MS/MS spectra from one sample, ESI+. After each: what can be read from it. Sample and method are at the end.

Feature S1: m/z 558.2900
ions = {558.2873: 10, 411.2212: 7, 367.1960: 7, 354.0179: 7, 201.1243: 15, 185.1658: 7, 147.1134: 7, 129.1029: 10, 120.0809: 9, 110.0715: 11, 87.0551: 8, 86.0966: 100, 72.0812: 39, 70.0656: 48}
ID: Ion formula probably C26H41N5NaO7+. Another ion of the same compound would help confirm this. RT = 3.1 min.
Fragment ions: 558.2873 C26H41N5NaO7+ precursor | 411.2212 C17H32N4NaO6+ | 367.1960 C15H28N4NaO5+ | 185.1658 C10H21N2O+ | 147.1134 C6H15N2O2+ | 129.1029 C6H13N2O+ | 120.0809 C8H10N+ | 110.0715 C5H8N3+ | 87.0551 C3H7N2O+ | 86.0966 C5H12N+ | 72.0812 C4H10N+ | 70.0656 C4H8N+

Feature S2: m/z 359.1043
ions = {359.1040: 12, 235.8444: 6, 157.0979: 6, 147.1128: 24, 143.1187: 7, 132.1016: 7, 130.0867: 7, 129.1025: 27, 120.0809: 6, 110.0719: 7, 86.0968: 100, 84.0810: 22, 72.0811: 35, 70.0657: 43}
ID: Small ions: 147.1128 C6H15N2O2+, 143.1187 C7H15N2O+, 130.0867 C6H12NO2+, 129.1025 C6H13N2O+, 120.0809 C8H10N+, 86.0968 C5H12N+, 84.0810 C5H10N+, 72.0811 C4H10N+, 70.0657 C4H8N+. Often a marker: 86.0968 (leucine or isoleucine immonium), 84.0810 (lysine or pipecolate immonium), 70.0657 (proline immonium); isomers are possible. Ranked ion formulas (unconfirmed): C18H16FN2O5+ (score 0.10, explains 89%). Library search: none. RT = 2.4 min

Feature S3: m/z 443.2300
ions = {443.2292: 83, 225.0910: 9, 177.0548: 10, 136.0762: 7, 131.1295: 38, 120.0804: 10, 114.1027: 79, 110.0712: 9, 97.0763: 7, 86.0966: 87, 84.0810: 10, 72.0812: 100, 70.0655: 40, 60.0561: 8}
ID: Small ions: 136.0762 C8H10NO+, 131.1295 C5H15N4+, 120.0804 C8H10N+, 114.1027 C5H12N3+, 110.0712 C5H8N3+, 97.0763 C5H9N2+, 86.0966 C5H12N+, 84.0810 C5H10N+, 72.0812 C4H10N+, 70.0655 C4H8N+. Often a marker: 86.0966 (leucine or isoleucine immonium), 70.0655 (proline immonium); isomers are possible. Ranked ion formulas (unconfirmed): C23H31N4O5+ (score 0.11, explains 86%). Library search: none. RT = 3.0 min

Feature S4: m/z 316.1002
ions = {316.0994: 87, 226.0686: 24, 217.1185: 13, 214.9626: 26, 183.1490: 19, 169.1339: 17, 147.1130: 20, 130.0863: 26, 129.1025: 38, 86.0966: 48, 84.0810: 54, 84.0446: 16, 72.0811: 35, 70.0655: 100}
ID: Tentatively N-Acetylmuramic Acid, CC(=O)NC1C(O)OC(CO)C(O)C1OC(C)C(=O)O or a related isomer (C11H19NO8, [M+Na]+). This scan alone may not settle the call. RT = 0.4 min.
Fragment ions: 316.0994 C11H19NNaO8+ precursor | 226.0686 C8H13NNaO5+ | 130.0863 C6H12NO2+ | 86.0966 C5H12N+ | 84.0810 C5H10N+ | 84.0446 C4H6NO+ | 72.0811 C4H10N+ | 70.0655 C4H8N+
Structure candidates for C11H19NO8 [M+Na]+, most likely first: N-Acetylmuramic Acid, CC(=O)NC1C(O)OC(CO)C(O)C1OC(C)C(=O)O: 0.47 | CC(=O)NC(C=O)C(OCCC(=O)O)C(O)C(O)CO: 0.05 | none of these: 0.48

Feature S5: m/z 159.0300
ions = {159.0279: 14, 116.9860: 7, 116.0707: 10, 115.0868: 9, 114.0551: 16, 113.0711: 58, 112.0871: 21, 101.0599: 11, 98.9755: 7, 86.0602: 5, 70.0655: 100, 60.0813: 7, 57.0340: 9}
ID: Small ions: 57.0340 C3H5O+. Formula: undetermined. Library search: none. RT = 0.3 min

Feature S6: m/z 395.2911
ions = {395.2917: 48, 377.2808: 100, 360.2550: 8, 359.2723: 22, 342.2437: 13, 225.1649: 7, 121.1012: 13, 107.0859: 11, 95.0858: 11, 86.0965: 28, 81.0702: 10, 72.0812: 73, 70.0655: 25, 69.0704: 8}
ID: C22H39N2O4+; most likely C22H38N2O4 as [M+H]+. No structure assigned. RT = 3.3 min.
Fragment ions: 395.2917 C22H39N2O4+ precursor | 377.2808 C22H37N2O3+ | 360.2550 C22H34NO3+ | 342.2437 C22H32NO2+ | 121.1012 C9H13+ | 107.0859 C8H11+ | 95.0858 C7H11+ | 86.0965 C5H12N+ | 81.0702 C6H9+ | 72.0812 C4H10N+ | 70.0655 C4H8N+ | 69.0704 C5H9+

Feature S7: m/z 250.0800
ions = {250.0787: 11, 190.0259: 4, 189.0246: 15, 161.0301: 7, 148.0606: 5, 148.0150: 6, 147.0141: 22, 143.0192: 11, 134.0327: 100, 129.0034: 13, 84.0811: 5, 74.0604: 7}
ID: Tentatively Deoxycytidine, N=c1ccn(C2CC(O)C(CO)O2)c(O)n1 or a related isomer (C9H13N3O4, [M+Na]+). RT = 0.3 min.
Fragment ions: 250.0787 C9H13N3NaO4+ precursor | 148.0606 C5H10NO4+ | 134.0327 C4H5N3NaO+ | 84.0811 C5H10N+ | 74.0604 C3H8NO+
Structure candidates for C9H13N3O4 [M+Na]+, most likely first: Deoxycytidine, N=c1ccn(C2CC(O)C(CO)O2)c(O)n1: 0.50 | CC1OC(n2ccc(N)nc2=O)C(O)C1O: 0.05 | none of these: 0.45

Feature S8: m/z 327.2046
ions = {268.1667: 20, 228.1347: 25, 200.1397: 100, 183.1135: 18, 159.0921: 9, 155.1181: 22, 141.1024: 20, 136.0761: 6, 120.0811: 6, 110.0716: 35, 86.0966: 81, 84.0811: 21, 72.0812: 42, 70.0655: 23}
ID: Ion formula probably C15H27N4O4+. Possibly formed in the source. RT = 2.5 min.
Fragment ions: 268.1667 C13H22N3O3+ | 228.1347 C10H18N3O3+ | 200.1397 C9H18N3O2+ | 183.1135 C9H15N2O2+ | 159.0921 C10H11N2+ | 155.1181 C8H15N2O+ | 141.1024 C7H13N2O+ | 136.0761 C8H10NO+ | 120.0811 C8H10N+ | 110.0716 C5H8N3+ | 86.0966 C5H12N+ | 84.0811 C5H10N+ | 72.0812 C4H10N+ | 70.0655 C4H8N+

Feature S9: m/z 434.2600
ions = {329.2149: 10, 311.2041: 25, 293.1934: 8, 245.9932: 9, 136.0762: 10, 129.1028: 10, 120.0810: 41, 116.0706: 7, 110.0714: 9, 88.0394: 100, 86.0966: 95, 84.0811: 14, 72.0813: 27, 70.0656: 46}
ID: Small ions: 136.0762 C8H10NO+, 129.1028 C6H13N2O+, 120.0810 C8H10N+, 116.0706 C5H10NO2+, 110.0714 C5H8N3+, 88.0394 C3H6NO2+, 86.0966 C5H12N+, 84.0811 C5H10N+, 72.0813 C4H10N+, 70.0656 C4H8N+. Often a marker: 120.0810 (phenylalanine immonium), 86.0966 (leucine or isoleucine immonium), 70.0656 (proline immonium); isomers are possible. Formula: undetermined. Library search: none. RT = 3.0 min

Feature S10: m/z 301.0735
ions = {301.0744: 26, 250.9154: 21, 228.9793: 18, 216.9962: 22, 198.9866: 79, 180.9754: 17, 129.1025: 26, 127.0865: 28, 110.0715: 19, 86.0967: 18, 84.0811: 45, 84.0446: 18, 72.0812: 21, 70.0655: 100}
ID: Small ions: 110.0715 C5H8N3+, 86.0967 C5H12N+, 84.0811 C5H10N+, 84.0446 C4H6NO+, 72.0812 C4H10N+, 70.0655 C4H8N+. Often a marker: 110.0715 (histidine immonium), 86.0967 (leucine or isoleucine immonium), 84.0811 (lysine or pipecolate immonium); isomers are possible. Formula: undetermined. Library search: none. RT = 0.2 min

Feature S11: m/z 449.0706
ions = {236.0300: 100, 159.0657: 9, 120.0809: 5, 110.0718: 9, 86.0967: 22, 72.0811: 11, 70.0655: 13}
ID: Small ions: 120.0809 C8H10N+, 86.0967 C5H12N+, 72.0811 C4H10N+, 70.0655 C4H8N+. Often a marker: 86.0967 (leucine or isoleucine immonium); isomers are possible. Ranked ion formulas (unconfirmed): C14H18N4O11P+ (score 0.37, explains 83%). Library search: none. RT = 2.2 min

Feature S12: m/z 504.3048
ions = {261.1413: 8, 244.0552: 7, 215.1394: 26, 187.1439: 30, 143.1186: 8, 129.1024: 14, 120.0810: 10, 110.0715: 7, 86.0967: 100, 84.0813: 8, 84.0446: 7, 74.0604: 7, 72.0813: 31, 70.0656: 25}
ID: Ion formula probably C23H48NNaO7P+. The call may need more than this one scan. RT = 2.4 min.
Fragment ions: 120.0810 C8H10N+ | 86.0967 C5H12N+ | 84.0813 C5H10N+ | 84.0446 C4H6NO+ | 74.0604 C3H8NO+ | 72.0813 C4H10N+ | 70.0656 C4H8N+

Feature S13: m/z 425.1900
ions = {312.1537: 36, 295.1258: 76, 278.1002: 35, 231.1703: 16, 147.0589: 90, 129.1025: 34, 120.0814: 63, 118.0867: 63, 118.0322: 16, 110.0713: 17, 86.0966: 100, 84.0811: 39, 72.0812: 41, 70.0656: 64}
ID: Small ions: 129.1025 C6H13N2O+, 120.0814 C8H10N+, 118.0867 C5H12NO2+, 110.0713 C5H8N3+, 86.0966 C5H12N+, 84.0811 C5H10N+, 72.0812 C4H10N+, 70.0656 C4H8N+. Often a marker: 120.0814 (phenylalanine immonium), 110.0713 (histidine immonium), 86.0966 (leucine or isoleucine immonium); isomers are possible. Ranked ion formulas (unconfirmed): C24H29N2O3S+ (score 0.35, explains 94%). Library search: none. RT = 2.7 min

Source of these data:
Organism or sample type: Mus musculus
Acquired on: Q Exactive
Sample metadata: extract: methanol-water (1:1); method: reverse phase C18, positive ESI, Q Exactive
Study: ABX 3D Mouse Plates 1-16
Keywords: 3DMouse
Repository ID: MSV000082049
